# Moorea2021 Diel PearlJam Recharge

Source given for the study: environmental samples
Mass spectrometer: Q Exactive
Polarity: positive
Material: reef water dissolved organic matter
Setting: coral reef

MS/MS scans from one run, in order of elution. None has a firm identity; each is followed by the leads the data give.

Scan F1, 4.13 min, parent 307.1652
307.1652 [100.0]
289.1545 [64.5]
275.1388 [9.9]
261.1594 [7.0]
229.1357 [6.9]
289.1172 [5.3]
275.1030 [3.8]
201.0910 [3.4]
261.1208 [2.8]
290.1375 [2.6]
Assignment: C16H23N2O4+; most likely C16H22N2O4 as [M+H]+. No structure assigned.
Fragment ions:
- 201.0910 = C13H13O2+ loss of C3H10N2O2
- 261.1594 = C15H21N2O2+ loss of CH2O2
- 275.1388 = C15H19N2O3+ loss of CH4O
- 289.1545 = C16H21N2O3+ loss of H2O
- 307.1652 = precursor

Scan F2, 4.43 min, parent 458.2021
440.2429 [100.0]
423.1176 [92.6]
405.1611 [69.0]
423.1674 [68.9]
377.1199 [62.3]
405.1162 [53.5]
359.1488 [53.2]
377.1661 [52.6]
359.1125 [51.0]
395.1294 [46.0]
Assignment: C21H32NO10+; most likely C21H28O10 as [M+NH4]+. No structure assigned.

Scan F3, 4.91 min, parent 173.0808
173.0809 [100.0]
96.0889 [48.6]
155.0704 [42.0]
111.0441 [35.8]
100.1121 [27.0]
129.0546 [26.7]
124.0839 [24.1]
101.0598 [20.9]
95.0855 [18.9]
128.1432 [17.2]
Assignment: Ion formula C8H13O4+; adduct and structure open. Possibly formed in the source.
Fragment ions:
- 95.0855 = C7H11+ loss of CH2O4
- 101.0598 = C5H9O2+ loss of C3H4O2
- 111.0441 = C6H7O2+ loss of C2H6O2
- 129.0546 = C6H9O3+ loss of C2H4O
- 155.0704 = C8H11O3+ loss of H2O
- 173.0809 = precursor

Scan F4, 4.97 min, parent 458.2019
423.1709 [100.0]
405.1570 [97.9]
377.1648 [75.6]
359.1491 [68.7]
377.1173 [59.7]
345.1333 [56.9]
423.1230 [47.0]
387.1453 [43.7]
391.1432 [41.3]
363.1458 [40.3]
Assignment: Ion formula C21H32NO10+; adduct and structure open. This ion alone may not settle the call.

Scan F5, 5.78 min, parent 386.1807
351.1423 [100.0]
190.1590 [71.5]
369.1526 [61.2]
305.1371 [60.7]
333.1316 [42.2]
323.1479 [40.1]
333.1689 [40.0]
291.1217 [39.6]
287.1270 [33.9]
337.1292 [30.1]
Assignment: Ion formula C18H28NO8+; adduct and structure open.

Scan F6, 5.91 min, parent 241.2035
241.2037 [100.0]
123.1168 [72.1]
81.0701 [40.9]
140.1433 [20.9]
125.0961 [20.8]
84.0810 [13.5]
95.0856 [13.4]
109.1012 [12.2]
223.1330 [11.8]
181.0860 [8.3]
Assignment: Small ions: 140.1433 C9H18N+, 84.0810 C5H10N+. Commonly read as 84.0810 (lysine or pipecolate immonium), though other structures fit. Formula: undetermined. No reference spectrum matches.

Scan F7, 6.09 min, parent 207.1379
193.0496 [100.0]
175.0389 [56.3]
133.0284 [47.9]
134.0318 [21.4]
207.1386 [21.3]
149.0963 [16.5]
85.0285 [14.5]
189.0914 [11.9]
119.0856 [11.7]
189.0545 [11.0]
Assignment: C13H19O2+; most likely C13H18O2 as [M+H]+. No structure assigned. Some main peaks are unassigned, so the spectrum may be mixed.

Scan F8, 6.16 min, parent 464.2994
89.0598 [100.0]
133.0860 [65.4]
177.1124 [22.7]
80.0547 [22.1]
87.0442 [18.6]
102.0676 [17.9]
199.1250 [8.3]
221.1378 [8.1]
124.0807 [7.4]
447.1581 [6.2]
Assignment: Small ions: 133.0860 C6H13O3+, 89.0598 C4H9O2+, 87.0442 C4H7O2+. Commonly read as 133.0860 (polyethylene glycol unit), 89.0598 (polyethylene glycol unit), though other structures fit. Candidate ion formulas, none certain: C26H42NO6+ (55% of fragment height). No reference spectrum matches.

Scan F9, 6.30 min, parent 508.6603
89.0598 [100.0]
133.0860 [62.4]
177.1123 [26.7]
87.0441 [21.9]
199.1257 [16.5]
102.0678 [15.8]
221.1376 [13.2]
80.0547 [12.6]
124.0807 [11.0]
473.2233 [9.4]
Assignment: Small ions: 133.0860 C6H13O3+, 89.0598 C4H9O2+, 87.0441 C4H7O2+. Commonly read as 133.0860 (polyethylene glycol unit), 89.0598 (polyethylene glycol unit), though other structures fit. Formula: undetermined. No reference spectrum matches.

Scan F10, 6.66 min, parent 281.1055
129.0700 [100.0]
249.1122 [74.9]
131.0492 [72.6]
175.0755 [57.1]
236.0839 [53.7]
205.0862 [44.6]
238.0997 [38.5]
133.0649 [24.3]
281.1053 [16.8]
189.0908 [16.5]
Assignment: Ion formula probably C14H18ClN2O2+. This scan alone may not settle the call.
Fragment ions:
- 129.0700 = C10H9+ loss of C4H9ClN2O2
- 131.0492 = C9H7O+ loss of C5H11ClN2O
- 133.0649 = C9H9O+ loss of C5H9ClN2O
- 175.0755 = C11H11O2+ loss of C3H7ClN2
- 189.0908 = C12H13O2+ loss of C2H5ClN2
- 236.0839 = C13H15ClNO+ loss of CH3NO
- 238.0997 = C13H17ClNO+ loss of HNCO
- 281.1053 = precursor

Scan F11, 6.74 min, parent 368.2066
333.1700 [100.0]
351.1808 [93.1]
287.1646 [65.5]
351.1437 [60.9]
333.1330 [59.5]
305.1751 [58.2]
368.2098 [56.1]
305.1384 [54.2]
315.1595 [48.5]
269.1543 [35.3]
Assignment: Mass differences fit NH3 to 351.1808, H2O + NH3 to 333.1700. Candidate ion formulas, none certain: C19H30NO6+ (76% of fragment height). Top candidate: [M+NH4]+ of C19H26O6. If C19H30NO6+: fragments: 351.1808 C19H27O6+, 333.1700 C19H25O5+, 315.1595 C19H23O4+, 305.1751 C18H25O4+, 305.1384 C17H21O5+, 287.1646 C18H23O3+, 269.1543 C18H21O2+. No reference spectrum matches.

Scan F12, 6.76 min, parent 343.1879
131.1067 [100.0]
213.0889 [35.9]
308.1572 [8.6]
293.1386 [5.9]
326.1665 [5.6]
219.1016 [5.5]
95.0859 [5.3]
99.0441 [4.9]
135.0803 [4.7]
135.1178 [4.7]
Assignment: Small ions: 131.1067 C7H15O2+, 95.0859 C7H11+. Candidate ion formulas, none certain: C14H32O7P+ (63% of fragment height). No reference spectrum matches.

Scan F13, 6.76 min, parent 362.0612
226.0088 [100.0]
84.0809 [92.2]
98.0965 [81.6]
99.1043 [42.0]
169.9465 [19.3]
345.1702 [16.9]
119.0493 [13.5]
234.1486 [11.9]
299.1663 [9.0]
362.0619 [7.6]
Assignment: Small ions: 98.0965 C6H12N+, 84.0809 C5H10N+. Commonly read as 84.0809 (lysine or pipecolate immonium), though other structures fit. Candidate ion formulas, none certain: C18H17ClNO3S+ (67% of fragment height). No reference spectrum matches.

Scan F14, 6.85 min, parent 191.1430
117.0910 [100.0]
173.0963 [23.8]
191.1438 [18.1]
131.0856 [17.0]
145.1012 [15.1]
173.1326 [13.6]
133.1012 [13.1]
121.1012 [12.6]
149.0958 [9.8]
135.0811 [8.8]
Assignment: Ion formula C13H19O+; adduct and structure open. Some main peaks are unassigned, so the spectrum may be mixed.

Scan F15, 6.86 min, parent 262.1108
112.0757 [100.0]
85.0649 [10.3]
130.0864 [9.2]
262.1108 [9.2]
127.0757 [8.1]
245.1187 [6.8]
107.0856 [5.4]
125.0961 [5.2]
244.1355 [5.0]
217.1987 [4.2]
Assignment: Ion formula probably C11H20NO4S+.
Fragment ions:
- 85.0649 = C5H9O+ loss of C6H11NO3S
- 107.0856 = C8H11+ loss of C3H9NO4S
- 112.0757 = C6H10NO+ loss of C5H10O3S
- 125.0961 = C8H13O+ loss of C3H7NO3S
- 127.0757 = C7H11O2+ loss of C4H9NO2S
- 130.0864 = C6H12NO2+ loss of C5H8O2S
- 262.1108 = precursor

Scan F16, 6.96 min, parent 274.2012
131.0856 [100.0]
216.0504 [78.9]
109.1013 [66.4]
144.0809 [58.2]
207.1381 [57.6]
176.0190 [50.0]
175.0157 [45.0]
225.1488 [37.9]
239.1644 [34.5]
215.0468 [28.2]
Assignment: Ion formula probably C14H28NO4+.
Fragment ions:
- 109.1013 = C8H13+ loss of C6H15NO4
- 131.0856 = C10H11+ loss of C4H17NO4
- 207.1381 = C13H19O2+ loss of CH9NO2
- 225.1488 = C13H21O3+ loss of CH7NO
- 239.1644 = C14H23O3+ loss of H2O + NH3

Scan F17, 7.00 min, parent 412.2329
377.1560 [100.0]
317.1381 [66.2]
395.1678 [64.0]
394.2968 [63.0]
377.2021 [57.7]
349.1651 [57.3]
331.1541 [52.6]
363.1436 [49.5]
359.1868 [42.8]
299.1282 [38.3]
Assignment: C21H34NO7+; most likely C21H30O7 as [M+NH4]+. No structure assigned.
Fragment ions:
- 299.1282 = C18H19O4+ loss of C3H15NO3
- 317.1381 = C18H21O5+ loss of C3H13NO2
- 331.1541 = C19H23O5+ loss of C2H11NO2
- 349.1651 = C19H25O6+ loss of C2H9NO

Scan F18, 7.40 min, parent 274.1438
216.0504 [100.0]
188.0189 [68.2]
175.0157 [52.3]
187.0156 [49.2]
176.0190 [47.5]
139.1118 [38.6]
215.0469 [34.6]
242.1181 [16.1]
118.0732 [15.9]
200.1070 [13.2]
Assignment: Ion formula probably C16H20NO3+. Some main peaks are unassigned, so the spectrum may be mixed.

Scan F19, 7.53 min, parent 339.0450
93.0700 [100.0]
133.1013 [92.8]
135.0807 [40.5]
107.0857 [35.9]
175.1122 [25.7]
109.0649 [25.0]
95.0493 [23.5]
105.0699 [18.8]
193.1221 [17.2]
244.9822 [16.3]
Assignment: Small ions: 135.0807 C9H11O+, 133.1013 C10H13+, 109.0649 C7H9O+, 107.0857 C8H11+, 105.0699 C8H9+, 95.0493 C6H7O+, 93.0700 C7H9+. Candidate ion formulas, none certain: C13H16BrN4O2+ (84% of fragment height). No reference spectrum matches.

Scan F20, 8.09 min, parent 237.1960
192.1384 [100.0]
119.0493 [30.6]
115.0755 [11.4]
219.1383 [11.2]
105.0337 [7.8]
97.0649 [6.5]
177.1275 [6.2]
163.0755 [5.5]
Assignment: Mass differences fit C2H7N to 192.1384. Small ions: 97.0649 C6H9O+. Candidate ion formulas, none certain: C14H25N2O+ (76% of fragment height). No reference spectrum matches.

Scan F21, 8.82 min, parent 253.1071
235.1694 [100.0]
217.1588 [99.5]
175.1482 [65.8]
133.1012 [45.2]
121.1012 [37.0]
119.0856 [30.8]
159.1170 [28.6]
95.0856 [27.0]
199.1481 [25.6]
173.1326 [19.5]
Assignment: C13H17O5+; most likely C13H16O5 as [M+H]+. No structure assigned.
Fragment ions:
- 95.0856 = C7H11+ loss of C6H6O5
- 119.0856 = C9H11+ loss of C4H6O5
- 121.1012 = C9H13+ loss of C4H4O5
- 133.1012 = C10H13+ loss of C3H4O5

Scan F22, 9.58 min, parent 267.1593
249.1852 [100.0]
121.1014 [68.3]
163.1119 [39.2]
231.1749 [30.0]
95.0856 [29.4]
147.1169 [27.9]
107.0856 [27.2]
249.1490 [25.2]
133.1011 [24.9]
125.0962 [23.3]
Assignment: Ion formula C15H23O4+; adduct and structure open.
Fragment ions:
- 95.0856 = C7H11+ loss of C8H12O4
- 107.0856 = C8H11+ loss of C7H12O4
- 121.1014 = C9H13+ loss of C6H10O4
- 125.0962 = C8H13O+ loss of C7H10O3
- 133.1011 = C10H13+ loss of C5H10O4
- 147.1169 = C11H15+ loss of C4H8O4
- 163.1119 = C11H15O+ loss of C4H8O3
- 249.1490 = C15H21O3+ loss of H2O

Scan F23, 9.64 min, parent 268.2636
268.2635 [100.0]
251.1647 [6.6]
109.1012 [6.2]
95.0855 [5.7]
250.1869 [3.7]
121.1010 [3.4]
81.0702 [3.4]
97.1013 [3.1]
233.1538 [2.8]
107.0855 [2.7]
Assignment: Ion formula C17H34NO+; adduct and structure open.
Fragment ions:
- 81.0702 = C6H9+ loss of C11H25NO
- 95.0855 = C7H11+ loss of C10H23NO
- 97.1013 = C7H13+ loss of C10H21NO
- 107.0855 = C8H11+ loss of C9H23NO
- 109.1012 = C8H13+ loss of C9H21NO
- 121.1010 = C9H13+ loss of C8H21NO
- 268.2635 = precursor

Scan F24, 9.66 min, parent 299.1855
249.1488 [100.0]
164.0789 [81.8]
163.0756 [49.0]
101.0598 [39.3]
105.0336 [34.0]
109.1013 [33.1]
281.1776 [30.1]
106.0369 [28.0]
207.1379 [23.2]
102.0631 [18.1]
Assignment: Ion formula probably C16H27O5+.
Fragment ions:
- 101.0598 = C5H9O2+ loss of C11H18O3
- 105.0336 = C7H5O+ loss of C9H22O4
- 109.1013 = C8H13+ loss of C8H14O5
- 163.0756 = C10H11O2+ loss of C6H16O3
- 207.1379 = C13H19O2+ loss of C3H8O3
- 249.1488 = C15H21O3+ loss of CH6O2

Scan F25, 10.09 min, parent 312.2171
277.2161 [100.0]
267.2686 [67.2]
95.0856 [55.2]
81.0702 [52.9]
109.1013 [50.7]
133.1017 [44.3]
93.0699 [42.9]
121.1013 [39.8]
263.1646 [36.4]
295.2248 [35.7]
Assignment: Ion formula probably C17H30NO4+.
Fragment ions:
- 81.0702 = C6H9+
- 93.0699 = C7H9+
- 95.0856 = C7H11+
- 109.1013 = C8H13+
- 121.1013 = C9H13+ loss of C8H17NO4
- 133.1017 = C10H13+ loss of C7H17NO4
- 263.1646 = C16H23O3+ loss of CH7NO

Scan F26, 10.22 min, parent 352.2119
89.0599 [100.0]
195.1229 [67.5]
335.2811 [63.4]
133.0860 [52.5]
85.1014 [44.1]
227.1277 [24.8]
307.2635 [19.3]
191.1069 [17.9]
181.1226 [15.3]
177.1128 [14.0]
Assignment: C19H30NO5+; most likely C19H26O5 as [M+NH4]+. No structure assigned.
Fragment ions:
- 85.1014 = C6H13+
- 181.1226 = C11H17O2+ loss of C8H13NO3
- 191.1069 = C12H15O2+ loss of C7H15NO3
- 195.1229 = C8H19O5+ loss of C11H11N
- 227.1277 = C12H19O4+ loss of C7H11NO

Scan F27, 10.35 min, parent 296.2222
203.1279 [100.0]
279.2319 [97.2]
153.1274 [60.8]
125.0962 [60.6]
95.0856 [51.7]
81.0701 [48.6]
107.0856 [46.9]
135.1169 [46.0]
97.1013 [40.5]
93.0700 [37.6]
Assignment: Ion formula C17H30NO3+; adduct and structure open. This ion alone may not settle the call.
Fragment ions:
- 81.0701 = C6H9+
- 93.0700 = C7H9+
- 95.0856 = C7H11+
- 97.1013 = C7H13+ loss of C10H17NO3
- 107.0856 = C8H11+ loss of C9H19NO3
- 125.0962 = C8H13O+ loss of C9H17NO2
- 135.1169 = C10H15+ loss of C7H15NO3
- 153.1274 = C10H17O+ loss of C7H13NO2

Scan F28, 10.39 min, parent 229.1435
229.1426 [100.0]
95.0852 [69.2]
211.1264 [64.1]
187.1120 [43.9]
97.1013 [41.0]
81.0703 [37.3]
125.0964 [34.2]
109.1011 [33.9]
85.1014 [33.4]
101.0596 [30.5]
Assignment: C12H21O4+; most likely C12H20O4 as [M+H]+. No structure assigned.
Fragment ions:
- 81.0703 = C6H9+ loss of C6H12O4
- 85.1014 = C6H13+ loss of C6H8O4
- 95.0852 = C7H11+ loss of C5H10O4
- 97.1013 = C7H13+ loss of C5H8O4
- 101.0596 = C5H9O2+ loss of C7H12O2
- 109.1011 = C8H13+ loss of C4H8O4
- 125.0964 = C8H13O+ loss of C4H8O3
- 229.1426 = precursor

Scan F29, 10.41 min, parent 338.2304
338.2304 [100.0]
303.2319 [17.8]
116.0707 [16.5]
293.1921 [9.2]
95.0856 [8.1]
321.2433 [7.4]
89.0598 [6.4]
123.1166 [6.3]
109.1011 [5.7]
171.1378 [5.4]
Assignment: Ion formula C17H33NNaO4+; adduct and structure open. This ion alone may not settle the call.
Fragment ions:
- 95.0856 = C7H11+
- 109.1011 = C8H13+
- 116.0707 = C5H10NO2+
- 123.1166 = C9H15+
- 171.1378 = C10H19O2+ loss of C7H14NNaO2
- 338.2304 = precursor

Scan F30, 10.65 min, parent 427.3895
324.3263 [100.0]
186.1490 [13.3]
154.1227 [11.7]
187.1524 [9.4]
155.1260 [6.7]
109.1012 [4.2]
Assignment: Tentatively carboxymethyl-dimethyl-[3-(octadecanoylamino)propyl]azanium, CCCCCCCCCCCCCCCCCC(=O)NCCC[N+](C)(C)CC(=O)[O-] or a related isomer (C25H50N2O3, [M+H]+).
Fragment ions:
- 109.1012 = C8H13+
- 154.1227 = C9H16NO+
- 186.1490 = C10H20NO2+
- 324.3263 = C21H42NO+ loss of C4H9NO2
Ranked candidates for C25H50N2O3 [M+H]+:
- carboxymethyl-dimethyl-[3-(octadecanoylamino)propyl]azanium, CCCCCCCCCCCCCCCCCC(=O)NCCC[N+](C)(C)CC(=O)[O-]: 0.57
- CC(C)CCCCCCCCCCCCCCC(=O)NCCC[N+](C)(C)CC(=O)[O-]: 0.03
- not listed: 0.40

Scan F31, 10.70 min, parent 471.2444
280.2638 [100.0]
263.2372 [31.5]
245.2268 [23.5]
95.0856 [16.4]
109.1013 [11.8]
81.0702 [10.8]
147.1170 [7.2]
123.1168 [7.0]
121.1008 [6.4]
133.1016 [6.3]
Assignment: Small ions: 147.1170 C11H15+, 133.1016 C10H13+, 123.1168 C9H15+, 121.1008 C9H13+, 109.1013 C8H13+, 95.0856 C7H11+, 81.0702 C6H9+. Candidate ion formulas, none certain: C21H35N4O8+ (100% of fragment height). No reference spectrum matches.

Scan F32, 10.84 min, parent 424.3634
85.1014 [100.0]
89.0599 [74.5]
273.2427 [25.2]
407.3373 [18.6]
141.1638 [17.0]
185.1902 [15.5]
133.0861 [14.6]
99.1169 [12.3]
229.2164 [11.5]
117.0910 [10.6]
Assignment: [M+NH4]+ of C22H46O6; probably Laureth-5, CCCCCCCCCCCCOCCOCCOCCOCCOCCO or a near isomer.
Fragment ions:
- 85.1014 = C6H13+
- 99.1169 = C7H15+
- 117.0910 = C6H13O2+
- 141.1638 = C10H21+
- 185.1902 = C12H25O+
- 229.2164 = C14H29O2+ loss of C8H21NO4
- 407.3373 = C22H47O6+ loss of NH3

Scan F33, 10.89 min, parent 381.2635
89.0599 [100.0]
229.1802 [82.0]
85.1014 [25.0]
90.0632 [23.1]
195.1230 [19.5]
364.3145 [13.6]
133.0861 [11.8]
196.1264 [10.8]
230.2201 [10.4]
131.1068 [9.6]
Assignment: C22H37O5+; most likely C22H36O5 as [M+H]+. No structure assigned. This scan alone may not settle the call.
Fragment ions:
- 85.1014 = C6H13+
- 131.1068 = C7H15O2+
- 195.1230 = C8H19O5+ loss of C14H18
- 229.1802 = C13H25O3+ loss of C9H12O2

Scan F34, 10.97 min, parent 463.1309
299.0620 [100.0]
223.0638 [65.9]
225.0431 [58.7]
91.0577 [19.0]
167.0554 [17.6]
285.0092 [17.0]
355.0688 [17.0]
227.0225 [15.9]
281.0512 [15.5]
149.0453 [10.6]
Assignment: Formula: undetermined. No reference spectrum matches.

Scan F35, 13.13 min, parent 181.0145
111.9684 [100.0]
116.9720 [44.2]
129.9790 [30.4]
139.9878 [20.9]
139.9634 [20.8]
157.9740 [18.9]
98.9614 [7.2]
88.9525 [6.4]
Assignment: Reads as inorganic or metal-containing ion.
